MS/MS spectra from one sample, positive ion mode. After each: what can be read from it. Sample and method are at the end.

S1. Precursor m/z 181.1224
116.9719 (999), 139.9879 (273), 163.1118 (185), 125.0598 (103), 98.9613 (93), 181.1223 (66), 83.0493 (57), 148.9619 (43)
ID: Best ion formula, uncertain: C11H17O2+. The call may need more than this one scan. Much of the strong signal is not assigned to this ion. Retention 731 s.

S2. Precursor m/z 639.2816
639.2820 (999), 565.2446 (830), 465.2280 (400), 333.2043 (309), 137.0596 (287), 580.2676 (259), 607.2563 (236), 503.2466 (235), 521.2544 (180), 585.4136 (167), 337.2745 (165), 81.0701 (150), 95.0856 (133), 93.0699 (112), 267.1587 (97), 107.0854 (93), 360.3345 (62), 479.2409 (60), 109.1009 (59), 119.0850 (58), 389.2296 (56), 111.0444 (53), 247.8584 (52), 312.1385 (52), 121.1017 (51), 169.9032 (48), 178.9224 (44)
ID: Best ion formula, uncertain: C36H39N4O7+. Retention 735 s.
Assigned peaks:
- m/z 639.2820 precursor
- m/z 607.2563 C35H35N4O6+
- m/z 565.2446 C33H33N4O5+
- m/z 503.2466 C34H33NO3+•
- m/z 333.2043 C18H27N3O3+•
- m/z 312.1385 C22H18NO+
- m/z 267.1587 C15H23O4+
- m/z 137.0596 C8H9O2+
- m/z 119.0850 C9H11+
- m/z 111.0444 C6H7O2+
- m/z 109.1009 C8H13+
- m/z 107.0854 C8H11+
- m/z 95.0856 C7H11+
- m/z 93.0699 C7H9+
- m/z 81.0701 C6H9+

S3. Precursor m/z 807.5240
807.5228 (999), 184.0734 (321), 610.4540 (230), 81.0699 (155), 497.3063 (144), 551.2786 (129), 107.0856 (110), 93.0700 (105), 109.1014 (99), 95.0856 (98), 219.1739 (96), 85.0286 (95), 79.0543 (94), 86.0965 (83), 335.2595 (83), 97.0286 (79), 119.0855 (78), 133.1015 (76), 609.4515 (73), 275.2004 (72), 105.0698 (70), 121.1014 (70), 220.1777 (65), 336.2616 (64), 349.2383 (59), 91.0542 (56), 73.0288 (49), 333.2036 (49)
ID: Fragments with one fitting formula: 133.1015 C10H13+, 119.0855 C9H11+, 109.1014 C8H13+, 107.0856 C8H11+, 105.0698 C8H9+, 97.0286 C5H5O2+, 95.0856 C7H11+, 93.0700 C7H9+, 91.0542 C7H7+, 86.0965 C5H12N+, 85.0286 C4H5O2+, 81.0699 C6H9+, 79.0543 C6H7+, 73.0288 C3H5O2+. No confident formula. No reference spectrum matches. Retention 736 s.

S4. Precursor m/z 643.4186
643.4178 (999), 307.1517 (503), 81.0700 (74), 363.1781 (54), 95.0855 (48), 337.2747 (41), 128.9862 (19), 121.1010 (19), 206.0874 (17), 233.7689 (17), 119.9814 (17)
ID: C36H60NaO8+; most likely C36H60O8 as [M+Na]+. No structure assigned. Retention 736 s.
Assigned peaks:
- m/z 643.4178 precursor
- m/z 363.1781 C18H28NaO6+
- m/z 337.2747 C21H37O3+
- m/z 307.1517 C15H24NaO5+
- m/z 95.0855 C7H11+
- m/z 81.0700 C6H9+

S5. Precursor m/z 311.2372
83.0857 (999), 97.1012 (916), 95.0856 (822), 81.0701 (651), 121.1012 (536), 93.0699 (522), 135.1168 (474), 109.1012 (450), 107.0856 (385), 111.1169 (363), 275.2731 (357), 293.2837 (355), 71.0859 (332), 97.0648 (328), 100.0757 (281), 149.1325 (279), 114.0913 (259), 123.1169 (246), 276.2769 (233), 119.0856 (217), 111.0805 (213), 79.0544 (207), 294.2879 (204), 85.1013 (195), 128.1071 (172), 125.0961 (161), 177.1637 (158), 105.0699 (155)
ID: Best ion formula, uncertain: C22H31O+. Retention 743 s.
Ranked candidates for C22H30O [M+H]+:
- 0.20 Desogestrel, C#CC1(O)CCC2C3CCC4=CCCCC4C3C(=C)CC21CC
- 0.03 C#CC1(O)CCC2C3C(C)CC4=C(CCC(=C)C4)C3CCC21C
- 0.77 not listed
Assigned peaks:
- m/z 177.1637 C13H21+
- m/z 149.1325 C11H17+
- m/z 135.1168 C10H15+
- m/z 125.0961 C8H13O+
- m/z 123.1169 C9H15+
- m/z 119.0856 C9H11+
- m/z 111.1169 C8H15+
- m/z 111.0805 C7H11O+
- m/z 109.1012 C8H13+
- m/z 107.0856 C8H11+
- m/z 105.0699 C8H9+
- m/z 97.1012 C7H13+
- m/z 97.0648 C6H9O+
- m/z 95.0856 C7H11+
- m/z 93.0699 C7H9+
- m/z 85.1013 C6H13+
- m/z 83.0857 C6H11+
- m/z 81.0701 C6H9+
- m/z 79.0544 C6H7+
- m/z 71.0859 C5H11+

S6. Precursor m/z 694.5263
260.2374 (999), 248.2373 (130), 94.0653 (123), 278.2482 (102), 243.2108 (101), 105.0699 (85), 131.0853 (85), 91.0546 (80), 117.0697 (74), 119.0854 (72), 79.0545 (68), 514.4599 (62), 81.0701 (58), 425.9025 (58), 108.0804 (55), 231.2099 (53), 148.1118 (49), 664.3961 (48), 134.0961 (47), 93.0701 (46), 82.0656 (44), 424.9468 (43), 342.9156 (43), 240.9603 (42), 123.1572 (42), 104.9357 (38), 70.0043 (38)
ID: Tentatively the lipid HexCer 34:4;O2 (C40H71NO8, [M+H]+). Retention 744 s.
Assigned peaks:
- m/z 278.2482 C18H32NO+
- m/z 260.2374 C18H30N+
- m/z 248.2373 C17H30N+
- m/z 243.2108 C18H27+
- m/z 231.2099 C17H27+
- m/z 148.1118 C10H14N+
- m/z 134.0961 C9H12N+
- m/z 131.0853 C10H11+
- m/z 119.0854 C9H11+
- m/z 117.0697 C9H9+
- m/z 108.0804 C7H10N+
- m/z 105.0699 C8H9+
- m/z 94.0653 C6H8N+
- m/z 93.0701 C7H9+
- m/z 91.0546 C7H7+
- m/z 82.0656 C5H8N+
- m/z 81.0701 C6H9+
- m/z 79.0545 C6H7+

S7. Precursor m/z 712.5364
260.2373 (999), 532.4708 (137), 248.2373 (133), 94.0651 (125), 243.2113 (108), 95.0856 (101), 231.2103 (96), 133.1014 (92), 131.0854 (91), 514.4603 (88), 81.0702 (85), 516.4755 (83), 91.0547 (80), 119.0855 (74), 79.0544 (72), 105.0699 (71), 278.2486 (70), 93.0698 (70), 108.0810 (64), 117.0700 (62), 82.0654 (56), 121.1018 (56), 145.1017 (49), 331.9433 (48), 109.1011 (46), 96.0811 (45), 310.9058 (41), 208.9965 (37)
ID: Tentatively the lipid HexCer 34:3;O3 (C40H73NO9, [M+H]+). Retention 744 s.
Assigned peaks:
- m/z 278.2486 C18H32NO+
- m/z 260.2373 C18H30N+
- m/z 248.2373 C17H30N+
- m/z 243.2113 C18H27+
- m/z 231.2103 C17H27+
- m/z 145.1017 C11H13+
- m/z 133.1014 C10H13+
- m/z 131.0854 C10H11+
- m/z 119.0855 C9H11+
- m/z 117.0700 C9H9+
- m/z 109.1011 C8H13+
- m/z 108.0810 C7H10N+
- m/z 105.0699 C8H9+
- m/z 96.0811 C6H10N+
- m/z 95.0856 C7H11+
- m/z 94.0651 C6H8N+
- m/z 93.0698 C7H9+
- m/z 91.0547 C7H7+
- m/z 82.0654 C5H8N+
- m/z 81.0702 C6H9+
- m/z 79.0544 C6H7+

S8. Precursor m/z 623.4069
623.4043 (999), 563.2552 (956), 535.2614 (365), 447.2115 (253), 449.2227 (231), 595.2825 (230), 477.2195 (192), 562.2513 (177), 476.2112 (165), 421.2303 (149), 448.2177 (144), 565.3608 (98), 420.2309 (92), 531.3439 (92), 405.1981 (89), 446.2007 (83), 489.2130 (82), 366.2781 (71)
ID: Best ion formula, uncertain: C40H56NaO4+. Another ion of the same compound would help confirm this. Retention 745 s.

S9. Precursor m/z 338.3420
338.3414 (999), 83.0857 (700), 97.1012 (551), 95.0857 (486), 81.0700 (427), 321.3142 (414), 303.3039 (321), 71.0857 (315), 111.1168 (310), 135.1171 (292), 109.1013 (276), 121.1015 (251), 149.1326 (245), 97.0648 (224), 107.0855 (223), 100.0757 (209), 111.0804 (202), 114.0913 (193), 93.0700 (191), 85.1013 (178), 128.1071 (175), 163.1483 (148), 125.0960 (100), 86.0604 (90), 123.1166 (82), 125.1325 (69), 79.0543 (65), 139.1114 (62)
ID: C22H44NO+; most likely C22H43NO as [M+H]+. No structure assigned. Class: Fatty Acyls. Retention 746 s.
Assigned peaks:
- m/z 338.3414 precursor
- m/z 321.3142 C22H41O+
- m/z 303.3039 C22H39+
- m/z 163.1483 C12H19+
- m/z 149.1326 C11H17+
- m/z 139.1114 C9H15O+
- m/z 135.1171 C10H15+
- m/z 128.1071 C7H14NO+
- m/z 125.1325 C9H17+
- m/z 125.0960 C8H13O+
- m/z 123.1166 C9H15+
- m/z 114.0913 C6H12NO+
- m/z 111.1168 C8H15+
- m/z 111.0804 C7H11O+
- m/z 109.1013 C8H13+
- m/z 107.0855 C8H11+
- m/z 100.0757 C5H10NO+
- m/z 97.1012 C7H13+
- m/z 97.0648 C6H9O+
- m/z 95.0857 C7H11+
- m/z 93.0700 C7H9+
- m/z 86.0604 C4H8NO+
- m/z 85.1013 C6H13+
- m/z 83.0857 C6H11+
- m/z 81.0700 C6H9+
- m/z 79.0543 C6H7+
- m/z 71.0857 C5H11+

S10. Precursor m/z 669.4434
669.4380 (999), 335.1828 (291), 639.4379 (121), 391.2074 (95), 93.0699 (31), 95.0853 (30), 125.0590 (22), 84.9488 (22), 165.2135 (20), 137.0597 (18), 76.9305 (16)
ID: Fragments with one fitting formula: 95.0853 C7H11+, 93.0699 C7H9+. No confident formula. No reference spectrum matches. Retention 749 s.

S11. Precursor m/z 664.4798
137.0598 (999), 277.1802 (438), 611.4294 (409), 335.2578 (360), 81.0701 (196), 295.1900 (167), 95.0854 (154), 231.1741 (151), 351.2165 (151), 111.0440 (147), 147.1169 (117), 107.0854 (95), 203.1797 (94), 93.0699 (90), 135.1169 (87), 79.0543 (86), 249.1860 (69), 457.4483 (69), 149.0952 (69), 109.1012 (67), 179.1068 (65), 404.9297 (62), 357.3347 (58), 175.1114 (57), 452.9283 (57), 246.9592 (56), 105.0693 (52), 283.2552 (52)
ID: C38H66NO8+; most likely C38H62O8 as [M+NH4]+. No structure assigned. Retention 751 s.
Assigned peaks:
- m/z 611.4294 C38H59O6+
- m/z 351.2165 C20H31O5+
- m/z 335.2578 C21H35O3+
- m/z 295.1900 C17H27O4+
- m/z 277.1802 C17H25O3+
- m/z 249.1860 C16H25O2+
- m/z 231.1741 C16H23O+
- m/z 203.1797 C15H23+
- m/z 179.1068 C11H15O2+
- m/z 175.1114 C12H15O+
- m/z 149.0952 C10H13O+
- m/z 147.1169 C11H15+
- m/z 137.0598 C8H9O2+
- m/z 135.1169 C10H15+
- m/z 111.0440 C6H7O2+
- m/z 109.1012 C8H13+
- m/z 107.0854 C8H11+
- m/z 105.0693 C8H9+
- m/z 95.0854 C7H11+
- m/z 93.0699 C7H9+
- m/z 81.0701 C6H9+
- m/z 79.0543 C6H7+

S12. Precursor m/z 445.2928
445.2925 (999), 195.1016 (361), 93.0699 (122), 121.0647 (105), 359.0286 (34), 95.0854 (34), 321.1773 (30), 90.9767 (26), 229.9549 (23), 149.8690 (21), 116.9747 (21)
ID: Fragments with one fitting formula: 121.0647 C8H9O+, 95.0854 C7H11+, 93.0699 C7H9+. Candidate ion formulas, none certain: C25H42NaO5+ (60% of fragment height). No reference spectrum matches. Retention 753 s.

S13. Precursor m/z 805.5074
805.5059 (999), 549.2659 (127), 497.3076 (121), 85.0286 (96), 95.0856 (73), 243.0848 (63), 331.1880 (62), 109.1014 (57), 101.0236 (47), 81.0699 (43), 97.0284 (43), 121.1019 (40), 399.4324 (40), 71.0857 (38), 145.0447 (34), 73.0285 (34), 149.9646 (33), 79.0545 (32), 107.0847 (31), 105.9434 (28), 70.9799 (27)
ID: Fragments with one fitting formula: 109.1014 C8H13+, 101.0236 C4H5O3+, 97.0284 C5H5O2+, 95.0856 C7H11+, 85.0286 C4H5O2+, 81.0699 C6H9+, 79.0545 C6H7+, 73.0285 C3H5O2+, 71.0857 C5H11+. No confident formula. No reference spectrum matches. Retention 755 s.

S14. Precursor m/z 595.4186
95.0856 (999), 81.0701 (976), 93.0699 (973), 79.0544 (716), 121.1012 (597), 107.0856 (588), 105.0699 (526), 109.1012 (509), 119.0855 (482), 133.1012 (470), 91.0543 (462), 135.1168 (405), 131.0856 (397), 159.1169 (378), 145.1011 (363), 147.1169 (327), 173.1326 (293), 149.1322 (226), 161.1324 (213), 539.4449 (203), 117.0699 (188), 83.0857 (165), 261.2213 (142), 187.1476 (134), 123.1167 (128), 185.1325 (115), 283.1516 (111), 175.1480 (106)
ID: Fragments with one fitting formula: 173.1326 C13H17+, 161.1324 C12H17+, 159.1169 C12H15+, 149.1322 C11H17+, 147.1169 C11H15+, 145.1011 C11H13+, 135.1168 C10H15+, 133.1012 C10H13+, 131.0856 C10H11+, 123.1167 C9H15+, 119.0855 C9H11+, 117.0699 C9H9+, 109.1012 C8H13+, 107.0856 C8H11+, 105.0699 C8H9+, 95.0856 C7H11+, 93.0699 C7H9+, 91.0543 C7H7+, 83.0857 C6H11+, 81.0701 C6H9+, 79.0544 C6H7+. Candidate ion formulas, none certain: C32H60NaO8+ (97% of fragment height); C38H59O3S+ (100% of fragment height). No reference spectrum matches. Retention 756 s.

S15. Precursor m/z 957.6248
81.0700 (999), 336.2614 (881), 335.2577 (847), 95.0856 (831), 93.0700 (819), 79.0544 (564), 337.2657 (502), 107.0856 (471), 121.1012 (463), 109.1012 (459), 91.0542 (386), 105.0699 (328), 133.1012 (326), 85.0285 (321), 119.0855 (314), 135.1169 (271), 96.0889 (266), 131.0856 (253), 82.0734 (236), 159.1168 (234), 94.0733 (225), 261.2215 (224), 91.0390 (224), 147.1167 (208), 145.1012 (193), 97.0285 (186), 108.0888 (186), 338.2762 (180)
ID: Fragments with one fitting formula: 159.1168 C12H15+, 147.1167 C11H15+, 145.1012 C11H13+, 135.1169 C10H15+, 133.1012 C10H13+, 131.0856 C10H11+, 119.0855 C9H11+, 109.1012 C8H13+, 107.0856 C8H11+, 105.0699 C8H9+, 97.0285 C5H5O2+, 95.0856 C7H11+, 93.0700 C7H9+, 91.0542 C7H7+, 91.0390 C3H7O3+, 85.0285 C4H5O2+, 81.0700 C6H9+, 79.0544 C6H7+. No confident formula. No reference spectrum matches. Retention 758 s.

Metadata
The study covers: Homo sapiens, Solanum lycopersicum
Acquired on: Q Exactive
Material: mixture of extracts
Group: mixture percent fecal 1_fecal 2_tomato_serum: 0_0_75_25
Extract: 70/30 methanol/water, SPE
Method: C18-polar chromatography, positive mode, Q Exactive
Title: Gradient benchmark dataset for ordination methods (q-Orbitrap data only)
